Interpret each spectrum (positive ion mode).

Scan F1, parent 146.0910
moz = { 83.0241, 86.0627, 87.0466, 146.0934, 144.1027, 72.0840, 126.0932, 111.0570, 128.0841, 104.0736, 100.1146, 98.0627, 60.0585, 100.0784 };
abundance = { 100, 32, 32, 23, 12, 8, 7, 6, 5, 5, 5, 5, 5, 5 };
assignment = ["C3H3N2O+ (loss of C2H9NO)", "", "", "C5H12N3O2+ precursor", "", "", "", "C5H7N2O+ (loss of H2O + NH3)", "", "", "", "", "", ""]
ID: Tentatively 4-guanidinobutanoic acid, NC(N)=NCCCC(=O)O (C5H11N3O2, [M+H]+). Likely class: Carboxylic acids and derivatives. tR 37 s.
Structure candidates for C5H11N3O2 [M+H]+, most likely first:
- 4-guanidinobutanoic acid, NC(N)=NCCCC(=O)O (0.60)
- 4-(hydrazinylmethylideneamino)butanoic acid, NN=CNCCCC(=O)O (0.08)
- none of these (0.32)

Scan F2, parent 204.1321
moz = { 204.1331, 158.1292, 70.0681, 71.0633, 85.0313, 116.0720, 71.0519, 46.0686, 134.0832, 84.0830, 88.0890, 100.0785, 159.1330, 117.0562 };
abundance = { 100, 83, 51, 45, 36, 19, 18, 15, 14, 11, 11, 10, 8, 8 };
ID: Losses from the precursor: CH2O2 to 158.1292. tR 45 s.

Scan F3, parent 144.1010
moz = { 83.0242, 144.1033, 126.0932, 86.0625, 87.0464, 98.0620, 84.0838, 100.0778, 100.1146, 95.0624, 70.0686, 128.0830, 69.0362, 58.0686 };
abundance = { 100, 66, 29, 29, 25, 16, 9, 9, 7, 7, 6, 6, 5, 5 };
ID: Ion formula C7H14NO2+; adduct and structure open. Some main peaks are unassigned, so the spectrum may be mixed. tR 51 s.

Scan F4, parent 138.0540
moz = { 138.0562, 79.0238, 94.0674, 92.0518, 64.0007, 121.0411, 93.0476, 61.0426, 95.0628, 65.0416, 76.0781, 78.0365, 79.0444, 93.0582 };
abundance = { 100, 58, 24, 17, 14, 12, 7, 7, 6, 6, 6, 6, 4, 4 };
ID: Ion formula C7H8NO2+; adduct and structure open. tR 45 s.

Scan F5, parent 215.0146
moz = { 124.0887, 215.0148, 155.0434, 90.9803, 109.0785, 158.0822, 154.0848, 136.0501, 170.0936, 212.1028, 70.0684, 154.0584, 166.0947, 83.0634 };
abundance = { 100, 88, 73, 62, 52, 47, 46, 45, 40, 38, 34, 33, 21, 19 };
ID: No confident match or formula. tR 36 s.

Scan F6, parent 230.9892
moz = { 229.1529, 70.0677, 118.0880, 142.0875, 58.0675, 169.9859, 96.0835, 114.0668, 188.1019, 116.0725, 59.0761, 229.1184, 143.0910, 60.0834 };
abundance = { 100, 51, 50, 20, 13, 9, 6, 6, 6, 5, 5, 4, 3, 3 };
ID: Unassigned. tR 46 s.

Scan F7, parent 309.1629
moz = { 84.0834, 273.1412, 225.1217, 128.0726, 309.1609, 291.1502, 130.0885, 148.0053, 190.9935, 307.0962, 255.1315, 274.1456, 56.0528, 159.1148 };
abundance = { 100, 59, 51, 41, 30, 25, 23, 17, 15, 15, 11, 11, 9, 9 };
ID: Best ion formula, uncertain: C12H25N2O7+. This spectrum alone may not be enough to confirm it. Some main peaks are unassigned, so the spectrum may be mixed. tR 55 s.

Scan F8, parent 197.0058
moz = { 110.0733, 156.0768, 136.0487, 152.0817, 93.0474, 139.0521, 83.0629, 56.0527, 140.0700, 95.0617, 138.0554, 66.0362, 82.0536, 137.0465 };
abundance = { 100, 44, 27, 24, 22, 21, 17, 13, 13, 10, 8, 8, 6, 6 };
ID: Unassigned. tR 42 s.

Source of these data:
Sample origin: Mus musculus
Instrument: impact II
Method: reversed-phase C18, positive mode, Impact II QTOF
Title: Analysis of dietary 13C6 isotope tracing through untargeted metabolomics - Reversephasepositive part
Keywords: Kidney
Accession: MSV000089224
